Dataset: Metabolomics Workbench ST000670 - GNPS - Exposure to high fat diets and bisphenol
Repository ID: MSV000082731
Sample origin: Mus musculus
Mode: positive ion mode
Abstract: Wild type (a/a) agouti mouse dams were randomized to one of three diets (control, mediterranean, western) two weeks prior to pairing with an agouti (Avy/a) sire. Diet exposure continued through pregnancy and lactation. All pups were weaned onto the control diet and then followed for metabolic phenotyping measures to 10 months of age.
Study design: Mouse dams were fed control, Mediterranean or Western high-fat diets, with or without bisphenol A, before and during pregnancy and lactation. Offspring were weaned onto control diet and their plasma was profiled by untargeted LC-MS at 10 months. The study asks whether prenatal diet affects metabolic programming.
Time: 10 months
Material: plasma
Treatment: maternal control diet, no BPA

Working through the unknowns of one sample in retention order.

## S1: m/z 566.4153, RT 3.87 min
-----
m/z: 184.0723 | rel_int: 15 | annotation: C5H15NO4P+,
m/z: 341.0921 | rel_int: 6,
m/z: 358.3085 | rel_int: 97,
m/z: 548.4028 | rel_int: 5,
m/z: 566.4166 | rel_int: 100 | annotation: C29H61NO7P+ precursor
-----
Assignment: C29H61NO7P+; most likely C29H60NO7P as [M+H]+. No structure assigned.

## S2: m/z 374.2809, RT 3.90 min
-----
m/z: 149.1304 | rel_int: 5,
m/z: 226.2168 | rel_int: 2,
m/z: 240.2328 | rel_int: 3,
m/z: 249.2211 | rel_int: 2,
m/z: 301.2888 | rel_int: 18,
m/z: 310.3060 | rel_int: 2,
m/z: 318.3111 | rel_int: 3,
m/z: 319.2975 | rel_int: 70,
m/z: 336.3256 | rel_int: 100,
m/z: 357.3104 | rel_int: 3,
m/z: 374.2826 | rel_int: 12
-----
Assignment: Tentative composition C22H41KNO+. This ion alone may not settle the call.

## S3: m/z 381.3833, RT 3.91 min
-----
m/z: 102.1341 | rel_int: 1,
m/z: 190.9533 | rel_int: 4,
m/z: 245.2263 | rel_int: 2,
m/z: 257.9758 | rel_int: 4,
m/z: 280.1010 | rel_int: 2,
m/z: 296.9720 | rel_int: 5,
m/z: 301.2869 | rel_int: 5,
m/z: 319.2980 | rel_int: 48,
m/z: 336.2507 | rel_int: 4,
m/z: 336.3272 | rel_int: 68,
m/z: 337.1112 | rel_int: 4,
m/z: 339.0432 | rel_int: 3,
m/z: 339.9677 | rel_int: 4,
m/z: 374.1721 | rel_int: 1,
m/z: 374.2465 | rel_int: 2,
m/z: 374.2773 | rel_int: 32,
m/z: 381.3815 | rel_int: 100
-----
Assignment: Composition C24H49N2O+; not identified further. This scan alone may not settle the call.

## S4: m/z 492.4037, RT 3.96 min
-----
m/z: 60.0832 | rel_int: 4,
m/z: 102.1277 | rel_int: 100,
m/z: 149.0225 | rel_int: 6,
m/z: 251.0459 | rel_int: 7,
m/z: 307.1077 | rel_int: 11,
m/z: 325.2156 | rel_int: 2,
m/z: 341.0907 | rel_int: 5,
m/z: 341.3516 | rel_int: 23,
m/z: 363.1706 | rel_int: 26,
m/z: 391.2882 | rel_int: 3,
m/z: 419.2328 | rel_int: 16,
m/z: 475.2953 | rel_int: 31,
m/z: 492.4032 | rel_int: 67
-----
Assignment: Tentative composition C30H54NO4+. This scan alone may not settle the call.

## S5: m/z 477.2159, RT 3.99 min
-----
m/z: 117.0096 | rel_int: 5,
m/z: 147.0197 | rel_int: 4,
m/z: 159.0186 | rel_int: 3,
m/z: 165.0301 | rel_int: 16 | annotation: C5H10O4P+,
m/z: 183.0412 | rel_int: 30,
m/z: 198.9948 | rel_int: 2,
m/z: 229.0017 | rel_int: 58 | annotation: C5H11O6P2+,
m/z: 361.0959 | rel_int: 3,
m/z: 379.1086 | rel_int: 13 | annotation: C15H25O7P2+ loss of C7H14,
m/z: 383.3299 | rel_int: 44,
m/z: 417.1584 | rel_int: 12 | annotation: C19H31O6P2+ loss of C3H8O,
m/z: 435.1673 | rel_int: 100 | annotation: C19H33O7P2+ loss of C3H6,
m/z: 477.2151 | rel_int: 38 | annotation: C22H39O7P2+ precursor
-----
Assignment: Tentative composition C22H39O7P2+.

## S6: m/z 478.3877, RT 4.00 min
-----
m/z: 88.0760 | rel_int: 4,
m/z: 88.1127 | rel_int: 100 | annotation: C5H14N+,
m/z: 183.0404 | rel_int: 4,
m/z: 229.0021 | rel_int: 6,
m/z: 379.1049 | rel_int: 2,
m/z: 435.1681 | rel_int: 12,
m/z: 436.1708 | rel_int: 6,
m/z: 478.3860 | rel_int: 51 | annotation: C29H52NO4+ precursor
-----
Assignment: Tentative composition C29H52NO4+. This scan alone may not settle the call.

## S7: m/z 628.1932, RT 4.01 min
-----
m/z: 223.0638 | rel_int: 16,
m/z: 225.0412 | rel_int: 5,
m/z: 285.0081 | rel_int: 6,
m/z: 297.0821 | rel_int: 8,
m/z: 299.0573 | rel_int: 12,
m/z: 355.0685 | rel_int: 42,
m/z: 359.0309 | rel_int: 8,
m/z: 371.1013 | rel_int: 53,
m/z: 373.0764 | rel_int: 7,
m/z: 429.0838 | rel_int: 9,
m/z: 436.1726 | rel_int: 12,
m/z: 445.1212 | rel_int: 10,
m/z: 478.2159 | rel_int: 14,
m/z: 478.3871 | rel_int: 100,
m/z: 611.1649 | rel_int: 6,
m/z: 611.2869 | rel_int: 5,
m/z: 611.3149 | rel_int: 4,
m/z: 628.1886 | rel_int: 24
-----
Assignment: Likely siloxane background ion. This scan alone may not settle the call.

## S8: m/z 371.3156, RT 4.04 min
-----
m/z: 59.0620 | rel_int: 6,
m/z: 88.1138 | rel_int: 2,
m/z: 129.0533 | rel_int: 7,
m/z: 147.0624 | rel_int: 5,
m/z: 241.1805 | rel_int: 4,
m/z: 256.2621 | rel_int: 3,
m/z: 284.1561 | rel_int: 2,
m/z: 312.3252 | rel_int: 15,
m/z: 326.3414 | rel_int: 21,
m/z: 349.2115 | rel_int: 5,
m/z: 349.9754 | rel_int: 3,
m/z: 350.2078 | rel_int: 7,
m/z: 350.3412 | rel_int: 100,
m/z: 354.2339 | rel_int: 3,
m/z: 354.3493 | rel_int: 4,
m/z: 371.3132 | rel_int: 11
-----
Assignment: Tentative composition C22H43O4+. This scan alone may not settle the call. Some main peaks are unassigned, so the spectrum may be mixed.

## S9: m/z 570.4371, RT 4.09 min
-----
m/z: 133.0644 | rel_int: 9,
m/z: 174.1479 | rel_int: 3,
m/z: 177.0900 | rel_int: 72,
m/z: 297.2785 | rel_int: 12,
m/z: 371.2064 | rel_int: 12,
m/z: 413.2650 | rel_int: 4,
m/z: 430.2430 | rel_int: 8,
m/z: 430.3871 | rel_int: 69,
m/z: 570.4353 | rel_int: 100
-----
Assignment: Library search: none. Formula candidates: C32H60NO7+ (score 0.59, explains 80%). If C32H60NO7+: fragments: 430.3871 C25H52NO4+, 371.2064 C19H31O7+, 297.2785 C19H37O2+, 177.0900 C11H13O2+, 174.1479 C9H20NO2+, 133.0644 C9H9O+.

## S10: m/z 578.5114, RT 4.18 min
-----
m/z: 279.2310 | rel_int: 5 | annotation: C18H31O2+,
m/z: 280.2354 | rel_int: 3,
m/z: 293.2459 | rel_int: 2,
m/z: 307.2618 | rel_int: 3,
m/z: 419.3863 | rel_int: 2,
m/z: 435.3478 | rel_int: 3,
m/z: 449.3605 | rel_int: 5 | annotation: C28H49O4+ loss of C8H19N,
m/z: 525.4661 | rel_int: 13 | annotation: C36H61O2+ loss of 2 H2O + NH3,
m/z: 543.4751 | rel_int: 41 | annotation: C36H63O3+ loss of H2O + NH3,
m/z: 561.4847 | rel_int: 100 | annotation: C36H65O4+ loss of NH3,
m/z: 578.5105 | rel_int: 48 | annotation: C36H68NO4+ precursor
-----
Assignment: C36H68NO4+; most likely C36H64O4 as [M+NH4]+. No structure assigned. Likely class: Fatty Acyls.
Ranked candidates for C36H64O4 [M+NH4]+: 0.30 CCCCCCC1C=CC(CCCCCCCC(=O)O)C(C=CCCCCCCCC(=O)O)C1CCCCCC; 0.13 CCCCCC=CCC1C(CCCCCC)C=CC(CCCCCCCC(=O)O)C1CCCCCCCC(=O)O; 0.09 CCCCCC1C=CC(CCCCCCCCC(=O)O)C(C=CCCCCCCCCC(=O)O)C1CCCCC; 0.48 other

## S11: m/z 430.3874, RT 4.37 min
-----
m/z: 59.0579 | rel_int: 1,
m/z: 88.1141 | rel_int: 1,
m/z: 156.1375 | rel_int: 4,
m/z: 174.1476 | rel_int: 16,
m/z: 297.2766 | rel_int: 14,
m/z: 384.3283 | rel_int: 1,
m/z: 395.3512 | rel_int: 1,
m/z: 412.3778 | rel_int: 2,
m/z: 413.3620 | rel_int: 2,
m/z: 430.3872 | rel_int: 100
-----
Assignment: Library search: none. No confident formula. Losses from the precursor: NH3 to 413.3620, H2O to 412.3778.

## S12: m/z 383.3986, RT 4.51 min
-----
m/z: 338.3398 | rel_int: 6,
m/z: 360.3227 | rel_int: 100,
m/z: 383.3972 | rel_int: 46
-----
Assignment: Composition C24H51N2O+; not identified further. This scan alone may not settle the call. Some main peaks are unassigned, so the spectrum may be mixed.

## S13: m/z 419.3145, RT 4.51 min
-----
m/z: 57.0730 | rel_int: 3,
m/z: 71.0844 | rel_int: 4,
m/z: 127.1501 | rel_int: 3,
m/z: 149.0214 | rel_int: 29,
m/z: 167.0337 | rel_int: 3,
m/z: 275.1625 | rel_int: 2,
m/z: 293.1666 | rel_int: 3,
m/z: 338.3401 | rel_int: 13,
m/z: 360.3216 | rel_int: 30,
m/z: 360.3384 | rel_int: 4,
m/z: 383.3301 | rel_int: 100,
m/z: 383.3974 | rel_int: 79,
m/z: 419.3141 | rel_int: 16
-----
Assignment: Composition C26H43O4+; not identified further. This scan alone may not settle the call. Some main peaks are unassigned, so the spectrum may be mixed.

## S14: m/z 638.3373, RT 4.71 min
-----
m/z: 215.1429 | rel_int: 6 | annotation: C15H19O+,
m/z: 223.0514 | rel_int: 10 | annotation: C11H12O3P+,
m/z: 271.2055 | rel_int: 13 | annotation: C19H27O+,
m/z: 279.1142 | rel_int: 14 | annotation: C15H20O3P+,
m/z: 335.1765 | rel_int: 21 | annotation: C19H28O3P+,
m/z: 397.0605 | rel_int: 6 | annotation: C17H19O7P2+,
m/z: 453.1214 | rel_int: 19 | annotation: C21H27O7P2+ loss of C12H27N,
m/z: 509.1831 | rel_int: 50 | annotation: C25H35O7P2+ loss of C8H19N,
m/z: 565.2448 | rel_int: 59 | annotation: C29H43O7P2+ loss of C4H11N,
m/z: 619.3243 | rel_int: 5,
m/z: 621.3064 | rel_int: 100 | annotation: C33H51O7P2+ loss of NH3,
m/z: 622.3603 | rel_int: 13,
m/z: 622.7659 | rel_int: 6,
m/z: 622.9322 | rel_int: 11,
m/z: 623.1270 | rel_int: 10,
m/z: 623.3157 | rel_int: 9,
m/z: 623.5226 | rel_int: 6,
m/z: 638.3328 | rel_int: 12 | annotation: C33H54NO7P2+ precursor
-----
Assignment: Tentative composition C33H54NO7P2+.
Ranked candidates for C33H50O7P2 [M+NH4]+: 0.39 CC(C)(C)c1ccc(OP2OCC3(CO2)COP(=O)(Oc2ccc(C(C)(C)C)cc2C(C)(C)C)OC3)c(C(C)(C)C)c1; 0.61 other

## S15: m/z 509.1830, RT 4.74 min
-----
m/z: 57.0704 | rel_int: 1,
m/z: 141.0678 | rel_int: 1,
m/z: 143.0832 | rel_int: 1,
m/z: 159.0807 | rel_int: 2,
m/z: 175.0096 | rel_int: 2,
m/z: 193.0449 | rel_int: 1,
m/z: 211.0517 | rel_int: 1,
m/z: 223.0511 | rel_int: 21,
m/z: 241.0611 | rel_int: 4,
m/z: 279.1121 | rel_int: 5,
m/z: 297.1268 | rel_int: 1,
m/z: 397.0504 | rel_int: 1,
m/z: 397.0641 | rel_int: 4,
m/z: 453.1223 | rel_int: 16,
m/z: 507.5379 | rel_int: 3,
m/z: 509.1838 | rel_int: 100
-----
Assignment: Likely metal adduct ion.

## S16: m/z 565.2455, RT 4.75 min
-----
m/z: 215.1429 | rel_int: 3,
m/z: 223.0510 | rel_int: 23 | annotation: C11H12O3P+,
m/z: 241.0604 | rel_int: 4,
m/z: 271.2061 | rel_int: 4 | annotation: C19H27O+,
m/z: 279.1133 | rel_int: 12,
m/z: 297.1255 | rel_int: 3,
m/z: 335.1744 | rel_int: 6 | annotation: C12H33O6P2+,
m/z: 397.0592 | rel_int: 7 | annotation: C17H19O7P2+ loss of C12H24,
m/z: 453.1224 | rel_int: 22 | annotation: C21H27O7P2+ loss of C8H16,
m/z: 509.1837 | rel_int: 100 | annotation: C25H35O7P2+ loss of C4H8,
m/z: 565.2454 | rel_int: 98 | annotation: C29H43O7P2+ precursor
-----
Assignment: Tentative composition C29H43O7P2+.

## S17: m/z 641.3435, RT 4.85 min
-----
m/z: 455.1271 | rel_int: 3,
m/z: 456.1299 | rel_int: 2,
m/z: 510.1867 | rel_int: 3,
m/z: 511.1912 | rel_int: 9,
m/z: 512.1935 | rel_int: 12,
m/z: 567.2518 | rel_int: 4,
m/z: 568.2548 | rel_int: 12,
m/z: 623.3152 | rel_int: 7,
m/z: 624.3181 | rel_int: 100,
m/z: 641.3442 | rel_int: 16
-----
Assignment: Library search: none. Formula candidates: C35H49N2O9+ (score 0.34, explains 75%). Losses from the precursor: NH3 to 624.3181.

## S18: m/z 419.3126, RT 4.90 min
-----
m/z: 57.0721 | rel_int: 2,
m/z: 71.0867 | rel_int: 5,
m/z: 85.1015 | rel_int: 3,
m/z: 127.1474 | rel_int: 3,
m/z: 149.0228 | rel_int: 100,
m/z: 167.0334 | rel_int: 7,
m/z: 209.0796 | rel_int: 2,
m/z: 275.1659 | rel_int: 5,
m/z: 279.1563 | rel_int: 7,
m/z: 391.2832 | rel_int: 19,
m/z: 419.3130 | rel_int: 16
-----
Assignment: Tentative composition C24H44NaO4+.

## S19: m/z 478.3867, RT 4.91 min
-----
m/z: 59.0612 | rel_int: 2,
m/z: 88.0767 | rel_int: 4,
m/z: 88.1128 | rel_int: 100 | annotation: C5H14N+,
m/z: 149.0228 | rel_int: 12 | annotation: C8H5O3+,
m/z: 167.0323 | rel_int: 5,
m/z: 279.1575 | rel_int: 5 | annotation: C16H23O4+ loss of C13H29N,
m/z: 391.2846 | rel_int: 22 | annotation: C24H39O4+ loss of C5H13N,
m/z: 391.3088 | rel_int: 4,
m/z: 419.3139 | rel_int: 10 | annotation: C26H43O4+ loss of C3H9N,
m/z: 436.3424 | rel_int: 29 | annotation: C26H46NO4+ loss of C3H6,
m/z: 478.3868 | rel_int: 38 | annotation: C29H52NO4+ precursor
-----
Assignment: Tentative composition C29H52NO4+.

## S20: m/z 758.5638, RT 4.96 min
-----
m/z: 125.0002 | rel_int: 1,
m/z: 184.0723 | rel_int: 26 | annotation: C5H15NO4P+,
m/z: 352.2398 | rel_int: 1,
m/z: 352.3568 | rel_int: 16 | annotation: C23H46NO+,
m/z: 413.2604 | rel_int: 1,
m/z: 758.5665 | rel_int: 100 | annotation: C42H81NO8P+ precursor
-----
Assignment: A weak lead: PC 34:2, C42H80NO8P, [M+H]+. This scan alone may not settle the call.

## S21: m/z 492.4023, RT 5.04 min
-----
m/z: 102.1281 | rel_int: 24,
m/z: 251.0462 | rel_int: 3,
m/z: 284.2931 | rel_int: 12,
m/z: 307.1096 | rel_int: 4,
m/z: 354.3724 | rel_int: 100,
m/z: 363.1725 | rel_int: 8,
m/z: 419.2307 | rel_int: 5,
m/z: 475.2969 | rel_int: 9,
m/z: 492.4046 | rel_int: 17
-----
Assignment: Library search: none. Formula candidates: C30H54NO4+ (score 0.22, explains 57%). Fragments with one fitting formula: 102.1281 C6H16N+.

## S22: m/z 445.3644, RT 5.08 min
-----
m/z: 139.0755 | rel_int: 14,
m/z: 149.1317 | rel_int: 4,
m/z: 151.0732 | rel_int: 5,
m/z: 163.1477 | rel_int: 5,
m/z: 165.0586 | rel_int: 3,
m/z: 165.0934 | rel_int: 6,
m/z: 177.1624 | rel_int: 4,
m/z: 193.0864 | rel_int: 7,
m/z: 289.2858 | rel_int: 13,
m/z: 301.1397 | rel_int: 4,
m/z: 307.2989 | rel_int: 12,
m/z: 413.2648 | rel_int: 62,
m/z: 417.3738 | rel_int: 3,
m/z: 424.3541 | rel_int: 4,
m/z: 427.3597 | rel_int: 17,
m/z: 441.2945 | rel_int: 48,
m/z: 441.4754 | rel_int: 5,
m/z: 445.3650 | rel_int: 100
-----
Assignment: Tentative composition C29H49O3+. This scan alone may not settle the call.

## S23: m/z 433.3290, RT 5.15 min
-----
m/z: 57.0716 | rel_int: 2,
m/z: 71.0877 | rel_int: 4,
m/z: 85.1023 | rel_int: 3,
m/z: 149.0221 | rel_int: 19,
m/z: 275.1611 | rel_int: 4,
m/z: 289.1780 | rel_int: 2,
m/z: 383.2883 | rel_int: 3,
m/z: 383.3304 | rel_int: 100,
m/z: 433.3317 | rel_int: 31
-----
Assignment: Composition C27H45O4+; not identified further. This scan alone may not settle the call.

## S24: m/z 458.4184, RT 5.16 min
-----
m/z: 156.1375 | rel_int: 4 | annotation: C9H18NO+,
m/z: 174.1477 | rel_int: 10 | annotation: C9H20NO2+,
m/z: 325.3092 | rel_int: 17 | annotation: C21H41O2+ loss of C6H15NO2,
m/z: 383.3318 | rel_int: 1,
m/z: 433.3266 | rel_int: 1,
m/z: 440.4099 | rel_int: 1 | annotation: C27H54NO3+ loss of H2O,
m/z: 441.3882 | rel_int: 1,
m/z: 458.4191 | rel_int: 100 | annotation: C27H56NO4+ precursor
-----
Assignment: Composition C27H56NO4+; not identified further. This scan alone may not settle the call.

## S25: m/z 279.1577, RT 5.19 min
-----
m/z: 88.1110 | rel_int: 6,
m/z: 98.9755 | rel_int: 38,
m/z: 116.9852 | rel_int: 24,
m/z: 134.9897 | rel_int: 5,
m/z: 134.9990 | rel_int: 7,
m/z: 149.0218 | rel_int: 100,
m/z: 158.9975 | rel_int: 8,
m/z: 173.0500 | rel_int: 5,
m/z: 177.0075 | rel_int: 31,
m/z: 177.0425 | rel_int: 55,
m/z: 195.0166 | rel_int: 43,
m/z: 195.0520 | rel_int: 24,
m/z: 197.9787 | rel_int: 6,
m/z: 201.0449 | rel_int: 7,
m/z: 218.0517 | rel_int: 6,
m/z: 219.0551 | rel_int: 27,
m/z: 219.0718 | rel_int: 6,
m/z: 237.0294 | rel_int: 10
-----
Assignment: Composition C16H23O4+; not identified further. Some main peaks are unassigned, so the spectrum may be mixed.
